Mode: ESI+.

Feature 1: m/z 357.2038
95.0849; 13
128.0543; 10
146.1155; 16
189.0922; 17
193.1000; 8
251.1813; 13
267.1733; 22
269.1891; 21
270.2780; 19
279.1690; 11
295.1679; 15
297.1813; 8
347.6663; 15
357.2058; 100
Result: Ion formula probably C20H30NaO4+. This ion alone may not settle the call. Retention time: 8.4 min.

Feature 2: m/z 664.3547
73.0653; 52 <C4H9O+>
85.0996; 32
225.0066; 100 <C6H9O7S+>
229.2164; 67 <C14H29O2+>
317.2689; 31 <C18H37O4+>
343.1739; 41
357.0882; 27
373.0809; 24
423.3257; 29
467.3654; 26
508.1737; 28
647.3297; 50 <C28H55O14S+ (NH3 lost)>
649.3486; 39
664.3606; 40 <C28H58NO14S+ precursor>
Result: Composition C28H58NO14S+; not identified further. A better scan would help confirm this. Retention time: 8.6 min.

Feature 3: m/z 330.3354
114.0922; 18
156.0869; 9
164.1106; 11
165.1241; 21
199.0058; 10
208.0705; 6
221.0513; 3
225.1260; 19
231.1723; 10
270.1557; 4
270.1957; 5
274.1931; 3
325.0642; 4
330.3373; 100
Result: Ion formula probably C20H44NO2+. A better scan would help confirm this. Retention time: 8.7 min.

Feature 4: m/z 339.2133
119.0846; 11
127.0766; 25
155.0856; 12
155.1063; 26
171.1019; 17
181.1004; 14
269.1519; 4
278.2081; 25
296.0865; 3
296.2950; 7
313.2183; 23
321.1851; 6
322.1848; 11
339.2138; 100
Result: Fragments with one fitting formula: 171.1019 C9H15O3+, 155.0856 C12H11+, 119.0846 C9H11+. Formula: undetermined. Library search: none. Retention time: 8.7 min.

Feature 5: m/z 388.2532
89.0594; 100 <C4H9O2+>
133.0859; 35 <C6H13O3+>
134.0895; 18
177.1075; 12
315.1065; 35
Result: Tentatively Octaethylene glycol, OCCOCCOCCOCCOCCOCCOCCOCCO (C16H34O9, [M+NH4]+). Retention time: 9.0 min.
Candidates for C16H34O9 [M+NH4]+, with the chance of each: Octaethylene glycol, OCCOCCOCCOCCOCCOCCOCCOCCO 65%; other 35%

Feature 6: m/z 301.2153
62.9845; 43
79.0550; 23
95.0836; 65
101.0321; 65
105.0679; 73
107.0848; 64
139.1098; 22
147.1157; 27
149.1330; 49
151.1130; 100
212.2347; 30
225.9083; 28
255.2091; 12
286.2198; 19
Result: Ion formula probably C20H29O2+. Some main peaks are unassigned, so the spectrum may be mixed. Retention time: 9.0 min.

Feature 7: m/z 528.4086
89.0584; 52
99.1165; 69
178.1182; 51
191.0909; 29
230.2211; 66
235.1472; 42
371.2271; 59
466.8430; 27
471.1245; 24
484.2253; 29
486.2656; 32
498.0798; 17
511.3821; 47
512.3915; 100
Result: Precursor loses NH3 to 511.3821. Fragments with one fitting formula: 99.1165 C7H15+. Formula: undetermined. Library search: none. Retention time: 9.1 min.

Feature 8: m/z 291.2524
57.0700; 100 <C4H9+>
85.1046; 10
89.0605; 87
97.1007; 50 <C7H13+>
151.0976; 19
169.0989; 32
195.1128; 6
199.0790; 11
222.1477; 23
Result: C16H35O4+; most likely C16H34O4 as [M+H]+. No structure assigned. Retention time: 9.2 min.
Candidates for C16H34O4 [M+H]+, with the chance of each: 2-[2-(2-decoxyethoxy)ethoxy]ethanol, CCCCCCCCCCOCCOCCOCCO 22%; other 78%

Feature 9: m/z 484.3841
57.0701; 51 <C4H9+>
59.0483; 27 <C3H7O+>
71.0877; 10
89.0588; 100 <C4H9O2+>
99.1176; 35 <C7H15+>
133.0852; 87 <C6H13O3+>
229.2143; 23
251.1842; 38 <C12H27O5+>
271.2841; 8
423.1800; 31
467.3298; 17
468.3635; 36
Result: C24H54NO8+; most likely C24H50O8 as [M+NH4]+. No structure assigned. Retention time: 9.2 min.
Candidates for C24H50O8 [M+NH4]+, with the chance of each: CCCCCCCCCCOCCOCCOCCOCCOCCOCCOCCO 46%; other 54%

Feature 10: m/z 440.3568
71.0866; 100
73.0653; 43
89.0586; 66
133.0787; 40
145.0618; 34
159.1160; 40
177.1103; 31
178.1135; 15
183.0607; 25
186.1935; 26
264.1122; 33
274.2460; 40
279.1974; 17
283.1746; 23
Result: Ion formula probably C22H50NO7+. A better scan would help confirm this. Retention time: 9.2 min.

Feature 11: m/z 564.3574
89.0595; 32 <C4H9O2+>
90.0635; 36
133.0850; 27 <C6H13O3+>
161.1198; 48 <C11H15N+•>
177.1114; 100 <C8H17O4+>
179.1266; 40 <C8H19O4+>
350.8949; 48
406.2696; 12
461.1900; 39
503.1960; 45
503.3040; 23 <C22H47O12+ (C2H7NO lost)>
518.1552; 37
547.3290; 50 <C24H51O13+ (NH3 lost)>
564.3658; 23
Result: Ion formula probably C24H54NO13+. Retention time: 9.3 min.

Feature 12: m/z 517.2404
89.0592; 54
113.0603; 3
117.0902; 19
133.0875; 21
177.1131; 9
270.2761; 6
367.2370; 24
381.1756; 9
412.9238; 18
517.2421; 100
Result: Fragments with one fitting formula: 113.0603 C6H9O2+, 89.0592 C4H9O2+. Formula: undetermined. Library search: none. Retention time: 9.4 min.

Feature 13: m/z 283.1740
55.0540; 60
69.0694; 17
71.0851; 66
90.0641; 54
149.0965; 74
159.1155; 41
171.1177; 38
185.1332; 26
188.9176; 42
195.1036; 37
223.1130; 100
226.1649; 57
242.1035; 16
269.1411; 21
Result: Fragments with one fitting formula: 149.0965 C10H13O+, 71.0851 C5H11+, 69.0694 C5H9+, 55.0540 C4H7+. Formula: undetermined. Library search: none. Retention time: 9.4 min.

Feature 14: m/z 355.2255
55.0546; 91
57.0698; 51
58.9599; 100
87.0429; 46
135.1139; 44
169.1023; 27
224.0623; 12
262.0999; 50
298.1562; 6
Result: Fragments with one fitting formula: 87.0429 C4H7O2+, 57.0698 C4H9+, 55.0546 C4H7+. Formula: undetermined. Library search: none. Retention time: 9.5 min.

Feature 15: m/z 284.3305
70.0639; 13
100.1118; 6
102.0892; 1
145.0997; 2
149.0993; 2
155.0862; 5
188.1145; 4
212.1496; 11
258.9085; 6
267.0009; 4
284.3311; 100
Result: Composition C19H42N+; not identified further. A better scan would help confirm this. Retention time: 9.5 min.

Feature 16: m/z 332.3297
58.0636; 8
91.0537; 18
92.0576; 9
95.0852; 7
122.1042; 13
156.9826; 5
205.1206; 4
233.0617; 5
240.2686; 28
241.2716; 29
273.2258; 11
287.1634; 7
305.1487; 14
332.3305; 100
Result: Composition C23H42N+; not identified further. Retention time: 9.6 min.

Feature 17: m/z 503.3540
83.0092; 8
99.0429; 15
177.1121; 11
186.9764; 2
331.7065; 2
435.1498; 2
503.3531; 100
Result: Composition C25H52NaO8+; not identified further. This ion alone may not settle the call. Retention time: 9.6 min.

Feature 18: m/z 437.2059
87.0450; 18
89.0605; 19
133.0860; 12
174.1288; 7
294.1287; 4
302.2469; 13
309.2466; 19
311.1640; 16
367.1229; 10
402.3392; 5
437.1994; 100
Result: Fragments with one fitting formula: 133.0860 C6H13O3+, 89.0605 C4H9O2+, 87.0450 C4H7O2+. Formula: undetermined. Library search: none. Retention time: 9.8 min.

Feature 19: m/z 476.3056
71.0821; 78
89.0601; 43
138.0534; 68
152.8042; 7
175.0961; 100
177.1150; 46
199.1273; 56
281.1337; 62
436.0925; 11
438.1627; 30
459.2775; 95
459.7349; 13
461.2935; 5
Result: Precursor loses NH3 to 459.2775. Fragments with one fitting formula: 89.0601 C4H9O2+. Formula: undetermined. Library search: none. Retention time: 10.0 min.

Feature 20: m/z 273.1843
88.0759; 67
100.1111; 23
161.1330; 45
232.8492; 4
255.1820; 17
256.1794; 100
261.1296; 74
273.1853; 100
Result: Fragments with one fitting formula: 161.1330 C12H17+, 100.1111 C6H14N+. Formula: undetermined. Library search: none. Retention time: 10.1 min.

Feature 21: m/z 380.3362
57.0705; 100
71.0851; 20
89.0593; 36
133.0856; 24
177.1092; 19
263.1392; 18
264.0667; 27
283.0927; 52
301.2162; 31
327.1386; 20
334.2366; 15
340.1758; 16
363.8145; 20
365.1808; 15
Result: Likely 3,6,9,12-Tetraoxatetracosan-1-ol, CCCCCCCCCCCCOCCOCCOCCOCCO or a close isomer (C20H42O5, [M+NH4]+). Some main peaks are unassigned, so the spectrum may be mixed. Retention time: 10.4 min.

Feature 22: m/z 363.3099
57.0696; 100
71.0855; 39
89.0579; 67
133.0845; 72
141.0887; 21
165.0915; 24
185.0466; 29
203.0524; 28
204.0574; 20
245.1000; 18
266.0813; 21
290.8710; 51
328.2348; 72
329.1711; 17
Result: Likely 3,6,9,12-Tetraoxatetracosan-1-ol, CCCCCCCCCCCCOCCOCCOCCOCCO or a close isomer (C20H42O5, [M+H]+). Some main peaks are unassigned, so the spectrum may be mixed. Retention time: 10.4 min.

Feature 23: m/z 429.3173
89.0602; 8
122.0952; 7
131.0733; 2
133.0852; 4
155.0687; 1 <C6H12NaO3+>
177.1114; 18
311.2935; 15 <C20H39O2+>
312.2978; 3
383.8503; 2
429.3188; 100 <C22H46NaO6+ precursor>
Result: [M+Na]+ of C22H46O6; a weak lead is Laureth-5, CCCCCCCCCCCCOCCOCCOCCOCCOCCO or something close to it. Class: Organooxygen compounds. This ion alone may not settle the call. Retention time: 10.5 min.

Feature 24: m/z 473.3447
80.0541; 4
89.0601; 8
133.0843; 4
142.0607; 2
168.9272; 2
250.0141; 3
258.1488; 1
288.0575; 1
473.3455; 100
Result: Ion formula probably C24H50NaO7+. A better scan would help confirm this. Retention time: 10.6 min.

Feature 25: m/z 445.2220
87.0422; 11
133.0809; 8
202.9610; 78 <C4H4NaO6S+>
204.9555; 9
220.9716; 100 <C4H6NaO7S+>
222.9697; 7
235.1266; 11
265.1582; 6 <C14H26NaOS+>
315.0862; 6 <C12H20NaO6S+>
333.0984; 16 <C12H22NaO7S+>
357.2093; 11 <C19H33O4S+ (CH5NaO3 lost)>
Result: [M+Na]+ of C20H38O7S, probably Docusate, CCCCC(CC)COC(=O)CC(C(=O)OCC(CC)CCCC)S(=O)(=O)O. Class: Fatty Acyls. Retention time: 10.6 min.
Candidates for C20H38O7S [M+Na]+, with the chance of each: Docusate, CCCCC(CC)COC(=O)CC(C(=O)OCC(CC)CCCC)S(=O)(=O)O 70%; 1,4-dioctoxy-1,4-dioxobutane-2-sulfonic acid, CCCCCCCCOC(=O)CC(C(=O)OCCCCCCCC)S(=O)(=O)O 6%; other 24%

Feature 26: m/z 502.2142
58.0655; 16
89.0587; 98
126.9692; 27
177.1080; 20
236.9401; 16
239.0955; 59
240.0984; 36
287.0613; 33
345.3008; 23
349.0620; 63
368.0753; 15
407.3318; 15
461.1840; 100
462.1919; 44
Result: Fragments with one fitting formula: 89.0587 C4H9O2+, 58.0655 C3H8N+. Formula: undetermined. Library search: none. Retention time: 10.6 min.

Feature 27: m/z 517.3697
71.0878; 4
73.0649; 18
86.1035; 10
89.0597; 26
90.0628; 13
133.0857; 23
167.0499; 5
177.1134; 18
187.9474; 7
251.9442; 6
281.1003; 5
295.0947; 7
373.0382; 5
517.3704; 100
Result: [M+Na]+ of C26H54O8; a weak lead is Dodecylheptaglycol, CCCCCCCCCCCCOCCOCCOCCOCCOCCOCCOCCO or something close to it. Retention time: 10.7 min.

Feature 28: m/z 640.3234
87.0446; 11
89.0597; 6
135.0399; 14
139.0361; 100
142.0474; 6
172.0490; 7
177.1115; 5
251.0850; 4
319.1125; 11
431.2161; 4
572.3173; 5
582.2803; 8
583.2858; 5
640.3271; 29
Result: Fragments with one fitting formula: 89.0597 C4H9O2+, 87.0446 C4H7O2+. Formula: undetermined. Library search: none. Retention time: 10.9 min.

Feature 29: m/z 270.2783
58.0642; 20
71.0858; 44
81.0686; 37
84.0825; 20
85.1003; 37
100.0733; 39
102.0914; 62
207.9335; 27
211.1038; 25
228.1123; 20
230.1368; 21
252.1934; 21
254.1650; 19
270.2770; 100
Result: C17H36NO+; most likely C17H35NO as [M+H]+. No structure assigned. Retention time: 11.0 min.

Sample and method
Source: Tolypocladium inflatum
MS platform: 6545 Q-TOF LC/MS
Study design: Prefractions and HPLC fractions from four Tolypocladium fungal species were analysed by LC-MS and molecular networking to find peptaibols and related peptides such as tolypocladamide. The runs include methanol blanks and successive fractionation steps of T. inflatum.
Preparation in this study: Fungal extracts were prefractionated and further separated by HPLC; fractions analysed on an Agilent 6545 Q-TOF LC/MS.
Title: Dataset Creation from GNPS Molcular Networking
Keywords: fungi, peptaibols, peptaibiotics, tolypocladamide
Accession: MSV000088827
